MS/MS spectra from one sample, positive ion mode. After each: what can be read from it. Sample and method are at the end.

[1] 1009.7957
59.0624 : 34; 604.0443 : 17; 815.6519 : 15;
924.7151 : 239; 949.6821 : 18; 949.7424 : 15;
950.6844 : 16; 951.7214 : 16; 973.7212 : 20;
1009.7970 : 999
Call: Ion formula probably C65H105N2O6+. Another ion of the same compound would help confirm this. (p = 0.69). RT 600 s.
Peak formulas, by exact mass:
1009.7970: precursor
951.7214: C61H95N2O6+ (C4H10 lost)
949.7424: C62H97N2O5+ (C3H8O lost)
924.7151: C60H94NO6+ (C5H11N lost)
815.6519: C54H87O5+

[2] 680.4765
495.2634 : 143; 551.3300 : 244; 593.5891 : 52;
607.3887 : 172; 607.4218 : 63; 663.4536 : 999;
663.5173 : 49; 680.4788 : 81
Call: [M+NH4]+ of C42H63O4P; probably Tris(2,4-di-tert-butylphenyl)phosphate, CC(C)(C)c1ccc(OP(=O)(Oc2ccc(C(C)(C)C)cc2C(C)(C)C)Oc2ccc(C(C)(C)C)cc2C(C)(C)C)c(C(C)(C)C)c1 or a near isomer. Class: Organic phosphoric acids and derivatives. (p = 0.77). RT 601 s.
Peak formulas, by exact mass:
680.4788: precursor
663.4536: C42H64O4P+ (NH3 lost)
607.3887: C38H56O4P+ (C4H11N lost)
551.3300: C34H48O4P+
495.2634: C30H40O4P+
Chance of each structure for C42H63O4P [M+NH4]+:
Tris(2,4-di-tert-butylphenyl)phosphate, CC(C)(C)c1ccc(OP(=O)(Oc2ccc(C(C)(C)C)cc2C(C)(C)C)Oc2ccc(C(C)(C)C)cc2C(C)(C)C)c(C(C)(C)C)c1: 0.36
tris(3,5-ditert-butylphenyl) phosphate, CC(C)(C)c1cc(OP(=O)(Oc2cc(C(C)(C)C)cc(C(C)(C)C)c2)Oc2cc(C(C)(C)C)cc(C(C)(C)C)c2)cc(C(C)(C)C)c1: 0.04
something else: 0.60

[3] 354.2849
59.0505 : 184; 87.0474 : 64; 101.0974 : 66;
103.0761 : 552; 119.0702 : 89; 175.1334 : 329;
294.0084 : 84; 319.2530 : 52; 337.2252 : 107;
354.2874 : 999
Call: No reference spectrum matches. No confident formula. Low-mass fragments fit 119.0702 C5H11O3+, 103.0761 C5H11O2+, 101.0974 C6H13O+. RT 603 s.

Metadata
Organism: Homo sapiens
Sample metadata: strain: Huh-7; material: cultured liver cells; method: positive mode QTOF
Dataset: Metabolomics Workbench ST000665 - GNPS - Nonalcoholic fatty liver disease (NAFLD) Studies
